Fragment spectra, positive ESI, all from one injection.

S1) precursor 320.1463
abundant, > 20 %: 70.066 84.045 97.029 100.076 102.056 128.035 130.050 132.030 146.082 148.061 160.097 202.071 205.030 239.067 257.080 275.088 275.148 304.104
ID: Fragments with one fitting formula: 160.097 C7H14NO3+, 146.082 C6H12NO3+, 130.050 C5H8NO3+, 128.035 C5H6NO3+, 102.056 C4H8NO2+, 100.076 C5H10NO+, 97.029 C5H5O2+, 84.045 C4H6NO+, 70.066 C4H8N+. Possible markers: 84.045 (glutamate or glutamine fragment), 70.066 (proline immonium). No confident formula. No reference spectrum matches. RT = 2.1 min

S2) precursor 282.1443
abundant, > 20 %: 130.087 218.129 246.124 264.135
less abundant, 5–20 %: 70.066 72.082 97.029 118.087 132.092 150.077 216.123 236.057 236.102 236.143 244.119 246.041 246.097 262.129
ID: Best ion formula, uncertain: C13H20N3O4+. This ion alone may not settle the call. RT = 2.2 min.
Peak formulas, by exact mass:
- 264.135: C13H18N3O3+ loss of H2O
- 218.129: C12H16N3O+ loss of CH2O2 + H2O
- 216.123: C10H18NO4+ loss of C3H2N2
- 150.077: C5H12NO4+
- 130.087: C6H12NO2+
- 118.087: C5H12NO2+
- 97.029: C5H5O2+
- 72.082: C4H10N+
- 70.066: C4H8N+

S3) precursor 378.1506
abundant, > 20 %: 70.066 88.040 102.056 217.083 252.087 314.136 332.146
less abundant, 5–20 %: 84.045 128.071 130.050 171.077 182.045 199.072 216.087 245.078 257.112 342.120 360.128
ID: C14H24N3O9+; most likely C14H23N3O9 as [M+H]+. No structure assigned. RT = 2.2 min.
Peak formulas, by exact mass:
- 332.146: C13H22N3O7+ loss of CH2O2
- 314.136: C13H20N3O6+ loss of CH2O2 + H2O
- 252.087: C12H14NO5+
- 245.078: C9H13N2O6+
- 217.083: C8H13N2O5+
- 216.087: C9H14NO5+
- 199.072: C8H11N2O4+
- 182.045: C8H8NO4+
- 171.077: C7H11N2O3+
- 130.050: C5H8NO3+
- 128.071: C6H10NO2+
- 102.056: C4H8NO2+
- 88.040: C3H6NO2+
- 84.045: C4H6NO+
- 70.066: C4H8N+

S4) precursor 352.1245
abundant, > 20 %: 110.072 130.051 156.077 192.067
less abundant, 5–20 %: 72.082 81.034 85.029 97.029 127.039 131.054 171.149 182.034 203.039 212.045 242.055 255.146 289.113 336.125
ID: Best ion formula, uncertain: C13H22NO10+. A better scan would help confirm this. RT = 2.6 min

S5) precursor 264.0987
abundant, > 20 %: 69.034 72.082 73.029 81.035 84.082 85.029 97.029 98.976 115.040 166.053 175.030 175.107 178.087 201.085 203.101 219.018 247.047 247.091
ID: Best ion formula, uncertain: C12H14N3O4+. A better scan would help confirm this. RT = 3.3 min.
Peak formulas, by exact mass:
- 178.087: C10H12NO2+ loss of C2H2N2O2
- 166.053: C11H6N2+•
- 115.040: C5H7O3+
- 97.029: C5H5O2+
- 85.029: C4H5O2+
- 84.082: C5H10N+
- 81.035: C5H5O+
- 73.029: C3H5O2+
- 72.082: C4H10N+
- 69.034: C4H5O+

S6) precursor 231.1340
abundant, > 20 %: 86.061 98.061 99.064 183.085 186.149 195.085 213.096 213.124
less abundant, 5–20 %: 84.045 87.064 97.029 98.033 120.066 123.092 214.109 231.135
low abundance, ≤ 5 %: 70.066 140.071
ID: Best ion formula, uncertain: C10H19N2O4+. This spectrum alone may not be enough to confirm it. RT = 3.7 min

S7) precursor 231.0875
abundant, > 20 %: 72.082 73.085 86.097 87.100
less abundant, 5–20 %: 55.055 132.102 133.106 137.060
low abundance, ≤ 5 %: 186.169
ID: Fragments with one fitting formula: 72.082 C4H10N+, 55.055 C4H7+. No confident formula. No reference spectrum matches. RT = 6.4 min

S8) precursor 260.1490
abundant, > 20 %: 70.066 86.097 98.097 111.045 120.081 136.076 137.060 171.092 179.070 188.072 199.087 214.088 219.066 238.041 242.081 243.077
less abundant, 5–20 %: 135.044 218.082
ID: C12H22NO5+; most likely C12H21NO5 as [M+H]+. No structure assigned. RT = 9.0 min.
Peak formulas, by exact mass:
- 179.070: C10H11O3+ loss of C2H11NO2
- 137.060: C8H9O2+
- 136.076: C8H10NO+
- 135.044: C8H7O2+
- 120.081: C8H10N+
- 111.045: C6H7O2+
- 98.097: C6H12N+
- 86.097: C5H12N+
- 70.066: C4H8N+

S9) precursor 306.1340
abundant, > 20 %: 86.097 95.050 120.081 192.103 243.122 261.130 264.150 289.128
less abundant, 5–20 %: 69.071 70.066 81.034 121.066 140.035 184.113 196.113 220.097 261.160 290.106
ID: Best ion formula, uncertain: C16H20NO5+. A better scan would help confirm this. RT = 9.6 min.
Peak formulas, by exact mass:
- 220.097: C12H14NO3+ loss of C4H6O2
- 196.113: C14H14N+
- 192.103: C11H14NO2+
- 184.113: C13H14N+
- 140.035: C6H6NO3+
- 121.066: C8H9O+
- 120.081: C8H10N+
- 95.050: C6H7O+
- 86.097: C5H12N+
- 81.034: C5H5O+
- 70.066: C4H8N+
- 69.071: C5H9+

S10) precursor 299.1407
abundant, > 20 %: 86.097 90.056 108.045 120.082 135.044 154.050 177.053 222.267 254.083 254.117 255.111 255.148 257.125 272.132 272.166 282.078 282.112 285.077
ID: Losses from the precursor: HCN to 272.132, C2H7N to 254.083. Fragments with one fitting formula: 154.050 C7H8NO3+, 120.082 C8H10N+, 108.045 C6H6NO+, 90.056 C3H8NO2+, 86.097 C5H12N+. Possible markers: 120.082 (phenylalanine immonium), 86.097 (leucine or isoleucine immonium). No confident formula. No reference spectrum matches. RT = 11.1 min

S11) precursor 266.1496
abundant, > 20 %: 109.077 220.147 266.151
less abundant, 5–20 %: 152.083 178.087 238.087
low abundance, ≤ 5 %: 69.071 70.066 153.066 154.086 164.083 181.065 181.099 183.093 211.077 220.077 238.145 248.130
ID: C13H20N3O3+; most likely C13H19N3O3 as [M+H]+. No structure assigned. Class: Carboxylic acids and derivatives. RT = 11.3 min.
Peak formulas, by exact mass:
- 266.151: C13H20N3O3+ precursor
- 183.093: C12H11N2+ loss of CH9NO3
- 181.099: C9H13N2O2+ loss of C4H7NO
- 178.087: C10H12NO2+ loss of C3H8N2O
- 164.083: C8H10N3O+
- 153.066: C7H9N2O2+
- 152.083: C7H10N3O+
- 109.077: C6H9N2+
- 70.066: C4H8N+
- 69.071: C5H9+

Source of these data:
Source given for the study: cereal vinegar sediment (food)
MS platform: Q Exactive HF-X
Study design: Untargeted LC-MS/MS profiling of the metabolite composition of cereal vinegar sediment, a precipitate from traditional grain vinegar. Runs are replicate extracts of the same sediment in positive mode; the hepatoprotective mouse study is not part of these runs.
Run details: extract: 80% methanol; material: cereal vinegar sediment; method: positive mode, HSS T3, Q Exactive HF-X
Project: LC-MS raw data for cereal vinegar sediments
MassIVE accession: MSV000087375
